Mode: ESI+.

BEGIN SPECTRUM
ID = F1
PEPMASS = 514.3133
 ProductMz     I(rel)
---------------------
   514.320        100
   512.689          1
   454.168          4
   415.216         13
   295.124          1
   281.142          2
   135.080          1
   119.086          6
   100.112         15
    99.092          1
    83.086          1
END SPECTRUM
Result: By mass alone: 119.086 C9H11+, 100.112 C6H14N+, 99.092 C5H11N2+, 83.086 C6H11+. No formula scored well. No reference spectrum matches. RT 39 s.

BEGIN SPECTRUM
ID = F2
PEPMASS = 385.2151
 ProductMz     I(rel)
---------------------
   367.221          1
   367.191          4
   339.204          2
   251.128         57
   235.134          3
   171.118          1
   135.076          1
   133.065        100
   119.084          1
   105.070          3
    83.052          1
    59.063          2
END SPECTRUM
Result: Tentative formulas, best first: C22H29N2O4+ 0.16. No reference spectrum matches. RT 58 s.

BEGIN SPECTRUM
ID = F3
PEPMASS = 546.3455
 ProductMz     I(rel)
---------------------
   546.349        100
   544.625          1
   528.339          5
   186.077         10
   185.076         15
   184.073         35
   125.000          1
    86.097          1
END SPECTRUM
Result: Tentatively the lipid LPC 20:4 (C28H50NO7P, [M+H]+). What was isolated is the M+2 isotope of that ion. RT 69 s.

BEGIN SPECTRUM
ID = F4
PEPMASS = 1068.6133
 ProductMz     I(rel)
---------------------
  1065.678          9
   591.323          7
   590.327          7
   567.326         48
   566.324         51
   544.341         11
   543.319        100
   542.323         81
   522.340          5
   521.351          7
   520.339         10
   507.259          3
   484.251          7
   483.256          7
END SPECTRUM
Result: Ion formula C54H92N3O14P2+; adduct and structure open. Another ion of the same compound would help confirm this. RT 79 s.

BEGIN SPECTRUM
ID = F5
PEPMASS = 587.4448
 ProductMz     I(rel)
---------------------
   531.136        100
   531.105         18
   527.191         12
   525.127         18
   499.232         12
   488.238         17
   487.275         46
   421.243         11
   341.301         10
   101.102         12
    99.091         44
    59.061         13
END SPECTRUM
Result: By mass alone: 99.091 C5H11N2+, 59.061 C2H7N2+. No formula scored well. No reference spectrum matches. RT 132 s.

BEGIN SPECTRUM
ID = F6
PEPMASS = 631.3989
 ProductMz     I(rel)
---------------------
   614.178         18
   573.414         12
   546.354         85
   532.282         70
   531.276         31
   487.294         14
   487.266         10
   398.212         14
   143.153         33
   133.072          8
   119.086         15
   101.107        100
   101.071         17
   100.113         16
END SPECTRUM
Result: By mass alone: 143.153 C8H19N2+, 119.086 C9H11+, 101.107 C5H13N2+, 101.071 C4H9N2O+, 100.113 C6H14N+. No formula scored well. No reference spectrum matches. RT 135 s.

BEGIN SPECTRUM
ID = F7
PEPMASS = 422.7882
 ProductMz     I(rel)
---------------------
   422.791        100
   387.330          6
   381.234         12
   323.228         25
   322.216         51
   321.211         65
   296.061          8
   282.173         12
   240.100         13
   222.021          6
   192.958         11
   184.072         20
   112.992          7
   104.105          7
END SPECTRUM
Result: By mass alone: 104.105 C5H14NO+. No formula scored well. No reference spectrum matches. RT 148 s.

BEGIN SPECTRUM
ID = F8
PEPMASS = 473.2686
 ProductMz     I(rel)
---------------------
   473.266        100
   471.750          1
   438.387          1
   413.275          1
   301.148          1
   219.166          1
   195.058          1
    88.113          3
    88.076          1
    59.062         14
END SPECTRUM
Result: By mass alone: 88.113 C5H14N+, 59.062 C2H7N2+. No formula scored well. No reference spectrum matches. RT 187 s.

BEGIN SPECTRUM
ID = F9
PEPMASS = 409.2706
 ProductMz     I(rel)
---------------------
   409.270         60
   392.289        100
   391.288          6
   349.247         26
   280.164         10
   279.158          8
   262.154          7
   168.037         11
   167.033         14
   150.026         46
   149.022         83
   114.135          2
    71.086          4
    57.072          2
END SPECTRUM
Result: Best ion formula, uncertain: C22H42KO4+. Another ion of the same compound would help confirm this. RT 207 s.

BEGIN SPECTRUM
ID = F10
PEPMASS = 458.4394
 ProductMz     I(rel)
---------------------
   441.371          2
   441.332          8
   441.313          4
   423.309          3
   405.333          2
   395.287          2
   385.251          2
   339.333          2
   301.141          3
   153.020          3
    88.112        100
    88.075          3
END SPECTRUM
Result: By mass alone: 88.112 C5H14N+. Tentative formulas, best first: C31H56NO+ 0.28. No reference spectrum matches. RT 207 s.

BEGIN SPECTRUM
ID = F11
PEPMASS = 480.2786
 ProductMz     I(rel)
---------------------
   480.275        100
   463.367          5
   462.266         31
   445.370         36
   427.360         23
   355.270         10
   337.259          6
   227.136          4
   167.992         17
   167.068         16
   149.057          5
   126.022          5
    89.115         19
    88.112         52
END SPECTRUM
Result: Losses from the precursor: H2O to 462.266. By mass alone: 88.112 C5H14N+. No formula scored well. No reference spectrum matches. RT 225 s.

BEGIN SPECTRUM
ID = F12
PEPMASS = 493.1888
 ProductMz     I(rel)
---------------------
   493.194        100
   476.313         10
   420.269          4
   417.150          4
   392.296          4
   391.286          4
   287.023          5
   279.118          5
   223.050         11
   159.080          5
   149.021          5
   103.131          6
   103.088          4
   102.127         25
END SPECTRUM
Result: Best ion formula, uncertain: C25H35O6P2+. This scan alone may not settle the call. RT 281 s.

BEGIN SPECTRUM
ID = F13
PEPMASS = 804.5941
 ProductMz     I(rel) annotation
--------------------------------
   801.989          6
   746.567          4
   745.481        100
   621.488         75
   599.505         15 C39H67O4+
   184.073         17
   146.981          7
END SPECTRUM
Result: Best ion formula, uncertain: C47H83NO7P+. The call may need more than this one scan. RT 359 s.

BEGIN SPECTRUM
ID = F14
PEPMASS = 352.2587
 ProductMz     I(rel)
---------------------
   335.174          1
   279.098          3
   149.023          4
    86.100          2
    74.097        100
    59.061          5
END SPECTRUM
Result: By mass alone: 74.097 C4H12N+. Tentative formulas, best first: C19H34N3O3+ 0.15. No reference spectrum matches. RT 481 s.

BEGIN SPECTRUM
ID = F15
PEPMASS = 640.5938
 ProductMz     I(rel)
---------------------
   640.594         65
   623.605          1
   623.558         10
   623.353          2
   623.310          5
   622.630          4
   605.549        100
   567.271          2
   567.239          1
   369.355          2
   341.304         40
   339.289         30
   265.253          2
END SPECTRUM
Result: Losses from the precursor: H2O + NH3 to 605.549. Tentative formulas, best first: C39H78NO5+ 0.34. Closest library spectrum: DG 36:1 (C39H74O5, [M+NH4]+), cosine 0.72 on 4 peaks; too weak to name it. RT 515 s.

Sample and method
Organism or sample type: Mus musculus
Study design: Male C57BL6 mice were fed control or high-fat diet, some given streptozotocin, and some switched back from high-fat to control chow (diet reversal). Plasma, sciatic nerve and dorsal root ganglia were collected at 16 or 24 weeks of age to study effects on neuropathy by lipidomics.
Material: plasma
Strain: C57BL/6
Time: 16 weeks of age
Treatment: control diet
Study: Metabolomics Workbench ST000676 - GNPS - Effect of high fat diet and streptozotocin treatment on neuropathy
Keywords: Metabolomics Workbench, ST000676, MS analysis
